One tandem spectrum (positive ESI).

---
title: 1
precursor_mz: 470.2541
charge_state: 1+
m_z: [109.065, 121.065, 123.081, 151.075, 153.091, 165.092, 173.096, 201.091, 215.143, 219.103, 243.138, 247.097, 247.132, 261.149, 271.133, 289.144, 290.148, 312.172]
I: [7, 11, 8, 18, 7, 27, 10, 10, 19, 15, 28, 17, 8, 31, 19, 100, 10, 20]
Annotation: Tentative composition C27H36NO6+. Estimated probability 0.72. Eluted at 5.8 min.
Annotated peaks: 109.065: C7H9O+; 121.065: C8H9O+; 151.075: C9H11O2+; 153.091: C9H13O2+; 165.092: C10H13O2+; 173.096: C12H13O+; 201.091: C13H13O2+; 215.143: C15H19O+; 219.103: C13H15O3+; 243.138: C16H19O2+; 247.097: C14H15O4+; 261.149: C16H21O3+; 271.133: C17H19O3+; 289.144: C17H21O4+; 312.172: C20H24O3+•

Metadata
Species: Homo sapiens
Acquired on: Q Exactive
Study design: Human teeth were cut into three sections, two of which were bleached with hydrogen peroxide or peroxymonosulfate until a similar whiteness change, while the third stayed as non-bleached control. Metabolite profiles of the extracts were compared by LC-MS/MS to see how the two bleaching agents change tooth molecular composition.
Treatment: peroxymonosulfate bleaching
Method: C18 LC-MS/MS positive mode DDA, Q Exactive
Material: tooth crown (enamel and dentin)
Dataset: phase 3 300 human teeth samples
